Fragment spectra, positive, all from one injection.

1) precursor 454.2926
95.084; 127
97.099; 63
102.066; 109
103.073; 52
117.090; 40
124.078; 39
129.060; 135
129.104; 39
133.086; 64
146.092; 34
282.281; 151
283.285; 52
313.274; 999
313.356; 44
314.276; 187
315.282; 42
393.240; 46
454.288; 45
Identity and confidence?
Probably LPE 16:0, C21H44NO7P, as [M+H]+. (p = 0.77). Retention time: 10.5 min.
Peak assignments: 95.084 C7H11+; 97.099 C7H13+; 103.073 C5H11O2+; 117.090 C6H13O2+; 133.086 C6H13O3+; 282.281 C18H36NO+; 313.274 C19H37O3+; 393.240 C19H38O6P+ (C2H7NO lost); 454.288 C21H45NO7P+ precursor

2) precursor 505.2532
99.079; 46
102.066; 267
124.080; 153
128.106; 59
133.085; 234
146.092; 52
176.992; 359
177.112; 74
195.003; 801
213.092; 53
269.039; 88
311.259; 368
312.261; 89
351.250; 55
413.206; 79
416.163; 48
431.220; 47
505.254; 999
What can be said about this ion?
Ion C22H43NaO9P+, likely [M+Na]+ of C22H43O9P; structure open. Likely class: Glycerophospholipids. (p = 0.98). Retention time: 10.6 min.
Peak assignments: 99.079 C6H11O+; 133.085 C6H13O3+; 177.112 C8H17O4+; 213.092 C14H13O2+; 311.259 C19H35O3+; 505.254 C22H43NaO9P+ precursor

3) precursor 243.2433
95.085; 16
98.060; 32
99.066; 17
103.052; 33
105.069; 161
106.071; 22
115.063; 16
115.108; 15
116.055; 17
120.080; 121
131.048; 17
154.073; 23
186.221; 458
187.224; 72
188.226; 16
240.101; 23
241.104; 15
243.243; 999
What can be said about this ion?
Tentative formulas, best first: C14H31N2O+ 0.22. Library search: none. Retention time: 10.6 min.

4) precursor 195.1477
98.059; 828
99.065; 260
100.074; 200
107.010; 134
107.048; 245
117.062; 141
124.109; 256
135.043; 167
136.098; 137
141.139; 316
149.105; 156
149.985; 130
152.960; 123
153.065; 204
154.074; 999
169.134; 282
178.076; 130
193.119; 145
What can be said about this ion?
Mass differences fit C2H6O to 149.105. Fragments with one fitting formula: 141.139 C8H17N2+. No confident formula. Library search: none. Retention time: 10.7 min.

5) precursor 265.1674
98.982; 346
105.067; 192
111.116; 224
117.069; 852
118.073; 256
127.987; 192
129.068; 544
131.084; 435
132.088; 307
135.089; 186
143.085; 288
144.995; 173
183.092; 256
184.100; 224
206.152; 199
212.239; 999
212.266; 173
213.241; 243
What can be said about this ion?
Fragments with one fitting formula: 111.116 C8H15+. No confident formula. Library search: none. Retention time: 11.0 min.

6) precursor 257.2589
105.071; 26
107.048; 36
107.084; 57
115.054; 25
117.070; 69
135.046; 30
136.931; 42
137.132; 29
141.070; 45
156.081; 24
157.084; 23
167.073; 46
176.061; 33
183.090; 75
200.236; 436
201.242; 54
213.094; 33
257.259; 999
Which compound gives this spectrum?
Ion C15H33N2O+, likely [M+H]+ of C15H32N2O; structure open. This scan alone may not settle the call. (p = 0.81). Retention time: 11.1 min.
Peak assignments: 105.071 C8H9+; 107.084 C8H11+; 137.132 C10H17+; 200.236 C13H30N+ (C2H3NO lost); 257.259 C15H33N2O+ precursor

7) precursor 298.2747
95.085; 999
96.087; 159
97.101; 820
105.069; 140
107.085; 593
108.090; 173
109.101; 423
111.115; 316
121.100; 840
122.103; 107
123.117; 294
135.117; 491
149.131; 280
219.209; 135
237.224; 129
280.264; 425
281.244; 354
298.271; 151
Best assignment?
Tentative composition C18H36NO2+. (p = 0.80). Retention time: 11.1 min.
Peak assignments: 95.085 C7H11+; 97.101 C7H13+; 105.069 C8H9+; 107.085 C8H11+; 109.101 C8H13+; 111.115 C8H15+; 121.100 C9H13+; 123.117 C9H15+; 135.117 C10H15+; 149.131 C11H17+; 219.209 C16H27+ (C2H9NO2 lost); 280.264 C18H34NO+ (H2O lost); 281.244 C18H33O2+ (NH3 lost); 298.271 C18H36NO2+ precursor

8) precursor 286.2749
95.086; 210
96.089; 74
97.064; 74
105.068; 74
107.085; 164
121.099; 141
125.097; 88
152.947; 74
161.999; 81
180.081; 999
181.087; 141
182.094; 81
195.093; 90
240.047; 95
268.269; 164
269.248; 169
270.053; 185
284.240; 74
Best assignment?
Tentative composition C17H36NO2+. This scan alone may not settle the call. Much of the strong signal is not assigned to this ion. Retention time: 11.2 min.

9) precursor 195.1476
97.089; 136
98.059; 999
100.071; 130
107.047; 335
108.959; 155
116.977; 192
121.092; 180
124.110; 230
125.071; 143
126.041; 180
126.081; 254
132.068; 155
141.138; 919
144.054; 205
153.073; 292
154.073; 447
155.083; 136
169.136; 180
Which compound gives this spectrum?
Tentative composition C11H19N2O+. Retention time: 11.4 min.

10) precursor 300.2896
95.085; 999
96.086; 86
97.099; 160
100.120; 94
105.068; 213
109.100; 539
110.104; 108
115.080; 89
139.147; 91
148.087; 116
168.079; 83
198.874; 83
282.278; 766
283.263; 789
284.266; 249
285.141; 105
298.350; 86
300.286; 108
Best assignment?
Tentatively Palmitoylethanolamide, CCCCCCCCCCCCCCCC(=O)NCCO or a related isomer (C18H37NO2, [M+H]+). Likely class: Organonitrogen compounds. (p = 0.68). Retention time: 12.0 min.
Ranked candidates for C18H37NO2 [M+H]+: 0.68 Palmitoylethanolamide, CCCCCCCCCCCCCCCC(=O)NCCO; 0.16 N-(3-hydroxypropyl)pentadecanamide, CCCCCCCCCCCCCCC(=O)NCCCO; 0.16 something else
Peak assignments: 95.085 C7H11+; 97.099 C7H13+; 105.068 C8H9+; 109.100 C8H13+; 139.147 C10H19+; 282.278 C18H36NO+ (H2O lost); 283.263 C18H35O2+ (NH3 lost); 300.286 C18H38NO2+ precursor

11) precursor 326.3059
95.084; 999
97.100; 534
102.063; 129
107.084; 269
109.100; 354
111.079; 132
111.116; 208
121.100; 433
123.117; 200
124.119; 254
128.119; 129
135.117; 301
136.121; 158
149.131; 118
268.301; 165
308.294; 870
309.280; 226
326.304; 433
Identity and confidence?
Tentative composition C20H40NO2+. (p = 0.80). Retention time: 12.2 min.
Peak assignments: 95.084 C7H11+; 97.100 C7H13+; 107.084 C8H11+; 109.100 C8H13+; 111.079 C7H11O+; 111.116 C8H15+; 121.100 C9H13+; 123.117 C9H15+; 135.117 C10H15+; 149.131 C11H17+; 268.301 C18H38N+ (C2H2O2 lost); 308.294 C20H38NO+ (H2O lost); 309.280 C20H37O2+ (NH3 lost); 326.304 C20H40NO2+ precursor

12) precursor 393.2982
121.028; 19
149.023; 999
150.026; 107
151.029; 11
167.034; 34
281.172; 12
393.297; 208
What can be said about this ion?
Ion C22H42NaO4+, likely [M+Na]+ of C22H42O4; structure open. Retention time: 14.4 min.

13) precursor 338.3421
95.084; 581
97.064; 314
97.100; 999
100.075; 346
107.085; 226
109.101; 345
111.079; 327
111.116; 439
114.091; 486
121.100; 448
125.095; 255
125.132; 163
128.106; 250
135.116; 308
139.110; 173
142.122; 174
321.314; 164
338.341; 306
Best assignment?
A weak lead: FA 22:1 amide, C22H43NO, [M+H]+. (p = 0.94). Retention time: 14.5 min.
Peak assignments: 95.084 C7H11+; 97.064 C6H9O+; 97.100 C7H13+; 100.075 C5H10NO+; 107.085 C8H11+; 109.101 C8H13+; 111.079 C7H11O+; 111.116 C8H15+; 114.091 C6H12NO+; 121.100 C9H13+; 125.095 C8H13O+; 125.132 C9H17+; 128.106 C7H14NO+; 135.116 C10H15+; 139.110 C9H15O+; 142.122 C8H16NO+; 321.314 C22H41O+ (NH3 lost); 338.341 C22H44NO+ precursor

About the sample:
Organism or sample type: Photorhabdus or Xenorhabdus
Acquired on: impact
Preparation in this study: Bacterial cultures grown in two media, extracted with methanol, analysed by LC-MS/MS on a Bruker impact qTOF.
Material: bacterial culture extract
Method: Bruker impact qTOF LC-MS/MS
Extract: methanol
Study: PhotoXeno Thai screen
